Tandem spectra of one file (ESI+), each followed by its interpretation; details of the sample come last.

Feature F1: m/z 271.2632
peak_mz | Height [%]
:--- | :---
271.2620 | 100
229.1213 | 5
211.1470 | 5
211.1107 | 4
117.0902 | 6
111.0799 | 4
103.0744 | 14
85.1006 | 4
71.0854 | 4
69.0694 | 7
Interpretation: C17H35O2+; most likely C17H34O2 as [M+H]+. No structure assigned. Elutes at 15.8 min.
Chance of each structure for C17H34O2 [M+H]+: 0.08 Ethyl pentadecanoate, CCCCCCCCCCCCCCC(=O)OCC; 0.04 Methyl hexadecanoate, CCCCCCCCCCCCCCCC(=O)OC; 0.88 other

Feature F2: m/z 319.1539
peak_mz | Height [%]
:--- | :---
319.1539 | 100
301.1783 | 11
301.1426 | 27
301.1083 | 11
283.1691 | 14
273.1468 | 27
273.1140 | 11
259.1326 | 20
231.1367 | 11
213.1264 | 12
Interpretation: Precursor loses H2O to 301.1426, CH2O2 to 273.1468, C2H4O2 to 259.1326. The ion is C18H23O5+. Elutes at 15.8 min.

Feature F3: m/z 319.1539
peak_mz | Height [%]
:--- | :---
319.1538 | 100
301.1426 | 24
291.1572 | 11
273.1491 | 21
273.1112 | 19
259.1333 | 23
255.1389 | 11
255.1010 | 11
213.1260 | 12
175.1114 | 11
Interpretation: Precursor loses H2O to 301.1426, CO to 291.1572, C2H6O to 273.1112. The ion is C18H23O5+. Elutes at 16.0 min.

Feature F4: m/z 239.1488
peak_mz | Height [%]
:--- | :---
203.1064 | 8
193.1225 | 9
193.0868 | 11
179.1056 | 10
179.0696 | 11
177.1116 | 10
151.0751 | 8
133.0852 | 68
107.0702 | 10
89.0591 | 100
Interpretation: Fragments with one fitting formula: 133.0852 C6H13O3+, 107.0702 C4H11O3+, 89.0591 C4H9O2+. Often a marker: 133.0852 (polyethylene glycol unit), 89.0591 (polyethylene glycol unit); isomers are possible. Tentative formulas, best first: C10H23O6+ 0.82. If right, neutral C10H22O6, [M+H]+. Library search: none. Elutes at 15.9 min.

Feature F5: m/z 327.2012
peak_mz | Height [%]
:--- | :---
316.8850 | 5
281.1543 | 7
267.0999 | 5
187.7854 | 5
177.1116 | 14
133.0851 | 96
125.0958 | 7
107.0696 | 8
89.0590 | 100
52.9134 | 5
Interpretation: Tentatively heptaethylene glycol, OCCOCCOCCOCCOCCOCCOCCO (C14H30O8, [M+H]+). Likely class: Organooxygen compounds. Elutes at 15.9 min.
Chance of each structure for C14H30O8 [M+H]+: 0.54 heptaethylene glycol, OCCOCCOCCOCCOCCOCCOCCO; 0.46 other

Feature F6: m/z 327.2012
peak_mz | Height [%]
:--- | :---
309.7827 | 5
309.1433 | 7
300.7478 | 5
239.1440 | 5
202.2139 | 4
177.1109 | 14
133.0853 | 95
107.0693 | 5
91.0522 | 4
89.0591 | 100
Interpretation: [M+H]+ of C14H30O8; probably heptaethylene glycol, OCCOCCOCCOCCOCCOCCOCCO or a near isomer. Elutes at 15.9 min.
Chance of each structure for C14H30O8 [M+H]+: 0.43 heptaethylene glycol, OCCOCCOCCOCCOCCOCCOCCO; 0.57 other

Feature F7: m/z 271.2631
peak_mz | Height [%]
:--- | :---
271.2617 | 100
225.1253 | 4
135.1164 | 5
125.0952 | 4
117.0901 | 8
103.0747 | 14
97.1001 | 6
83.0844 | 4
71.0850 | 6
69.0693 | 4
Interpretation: C17H35O2+; most likely C17H34O2 as [M+H]+. No structure assigned. Elutes at 15.8 min.
Chance of each structure for C17H34O2 [M+H]+: 0.34 Methyl hexadecanoate, CCCCCCCCCCCCCCCC(=O)OC; 0.66 other

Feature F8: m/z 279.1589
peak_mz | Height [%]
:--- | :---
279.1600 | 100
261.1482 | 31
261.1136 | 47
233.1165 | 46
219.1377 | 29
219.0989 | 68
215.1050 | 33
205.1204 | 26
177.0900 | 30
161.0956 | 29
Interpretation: Precursor loses H2O to 261.1482, C2H6O to 233.1165, C2H4O2 to 219.1377. The ion is C16H23O4+. Elutes at 16.0 min.
Chance of each structure for C16H22O4 [M+H]+: 0.09 CC(C)c1cc2c(cc1CCCC(=O)O)OCCCO2; 0.03 Propofol hemisuccinate, CC(C)c1cccc(C(C)C)c1OC(=O)CCC(=O)O; 0.88 other

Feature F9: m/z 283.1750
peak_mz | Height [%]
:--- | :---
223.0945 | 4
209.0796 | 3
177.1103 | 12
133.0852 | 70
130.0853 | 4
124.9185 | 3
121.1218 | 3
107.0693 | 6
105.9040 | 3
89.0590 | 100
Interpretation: Tentatively Hexaethylene glycol, OCCOCCOCCOCCOCCOCCO (C12H26O7, [M+H]+). Likely class: Organooxygen compounds. This scan alone may not settle the call. Elutes at 15.9 min.
Chance of each structure for C12H26O7 [M+H]+: 0.52 Hexaethylene glycol, OCCOCCOCCOCCOCCOCCO; 0.48 other

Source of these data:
Source given for the study: environmental samples
MS platform: LTQ Orbitrap Elite
Material: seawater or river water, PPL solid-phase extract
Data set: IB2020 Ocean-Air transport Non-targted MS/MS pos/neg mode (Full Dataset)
